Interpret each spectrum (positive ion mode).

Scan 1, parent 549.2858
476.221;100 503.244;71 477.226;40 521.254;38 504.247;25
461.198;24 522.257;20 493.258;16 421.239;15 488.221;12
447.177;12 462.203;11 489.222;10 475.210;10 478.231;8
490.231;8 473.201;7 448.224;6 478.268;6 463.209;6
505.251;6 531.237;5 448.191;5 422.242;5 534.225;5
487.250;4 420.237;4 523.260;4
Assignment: Ion formula probably C34H37N4O3+. Confidence 0.58. Observed at 9.0 min.
Candidates for C34H36N4O3 [M+H]+, with the chance of each: CN(c1ccc(O)cc1)c1ccc(C(=C2CCC2)c2cc(C(N)=O)cc(N(CCCCO)c3ccccc3)c2)nc1, p=39% | something else, p=61%
Assigned peaks: m/z 421.239 C28H29N4+ | m/z 447.177 C28H23N4O2+ | m/z 448.191 C30H26NO3+ | m/z 448.224 C31H30NO2+ | m/z 461.198 C29H25N4O2+ | m/z 463.209 C29H27N4O2+ | m/z 475.210 C30H27N4O2+ | m/z 476.221 C32H30NO3+ | m/z 478.268 C33H36NO2+ | m/z 487.250 C32H31N4O+ | m/z 488.221 C33H30NO3+ | m/z 493.258 C31H33N4O2+ | m/z 503.244 C32H31N4O2+ | m/z 521.254 C32H33N4O3+

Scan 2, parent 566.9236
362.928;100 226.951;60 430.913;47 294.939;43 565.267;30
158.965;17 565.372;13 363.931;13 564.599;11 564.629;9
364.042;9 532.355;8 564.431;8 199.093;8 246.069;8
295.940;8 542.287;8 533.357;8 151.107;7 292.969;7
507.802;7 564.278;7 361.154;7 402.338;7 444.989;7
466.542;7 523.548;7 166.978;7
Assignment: Reads as inorganic or metal-containing ion. A better scan would help confirm this. Confidence 0.64. Observed at 10.9 min.

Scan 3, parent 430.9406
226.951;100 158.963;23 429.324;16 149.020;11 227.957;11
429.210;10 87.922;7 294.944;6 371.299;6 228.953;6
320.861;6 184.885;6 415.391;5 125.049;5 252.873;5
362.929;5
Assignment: Reads as inorganic or metal-containing ion. Confidence 0.80. Observed at 11.0 min.

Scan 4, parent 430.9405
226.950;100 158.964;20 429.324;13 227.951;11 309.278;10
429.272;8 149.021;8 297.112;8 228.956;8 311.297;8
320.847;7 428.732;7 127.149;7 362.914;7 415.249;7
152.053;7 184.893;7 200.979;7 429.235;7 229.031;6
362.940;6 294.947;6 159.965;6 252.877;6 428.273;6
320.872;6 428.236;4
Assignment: Reads as inorganic or metal-containing ion. A better scan would help confirm this. Confidence 0.77. Observed at 11.0 min.

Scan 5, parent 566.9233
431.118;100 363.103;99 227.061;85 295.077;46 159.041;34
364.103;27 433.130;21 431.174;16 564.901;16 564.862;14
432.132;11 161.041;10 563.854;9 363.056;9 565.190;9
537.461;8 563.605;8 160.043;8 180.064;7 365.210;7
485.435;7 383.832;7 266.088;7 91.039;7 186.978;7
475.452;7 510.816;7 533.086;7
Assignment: Reads as inorganic or metal-containing ion. A better scan would help confirm this. Confidence 0.68. Observed at 12.0 min.

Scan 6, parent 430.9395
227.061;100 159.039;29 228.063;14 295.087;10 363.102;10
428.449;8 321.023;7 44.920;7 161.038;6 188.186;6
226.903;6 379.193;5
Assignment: Reads as inorganic or metal-containing ion. A better scan would help confirm this. Confidence 0.67. Observed at 12.0 min.

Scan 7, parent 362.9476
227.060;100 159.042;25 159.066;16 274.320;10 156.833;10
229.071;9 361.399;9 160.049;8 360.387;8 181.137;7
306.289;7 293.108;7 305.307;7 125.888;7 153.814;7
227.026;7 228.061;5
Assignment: Reads as inorganic or metal-containing ion. A better scan would help confirm this. Confidence 0.60. Observed at 12.1 min.

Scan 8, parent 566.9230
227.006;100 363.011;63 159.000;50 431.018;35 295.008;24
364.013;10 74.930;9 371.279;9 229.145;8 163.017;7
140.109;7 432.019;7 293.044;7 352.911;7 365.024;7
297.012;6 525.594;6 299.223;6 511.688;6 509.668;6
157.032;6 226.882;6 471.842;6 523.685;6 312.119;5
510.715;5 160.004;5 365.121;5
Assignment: Reads as inorganic or metal-containing ion. A better scan would help confirm this. Confidence 0.64. Observed at 12.5 min.

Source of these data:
Organism: Cyanobacteria
Instrument: maXis
Preparation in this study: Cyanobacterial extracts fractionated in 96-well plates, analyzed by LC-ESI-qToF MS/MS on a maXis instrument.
Method: LC-ESI-qToF MS/MS, maXis
Data set: Cyanobacteria
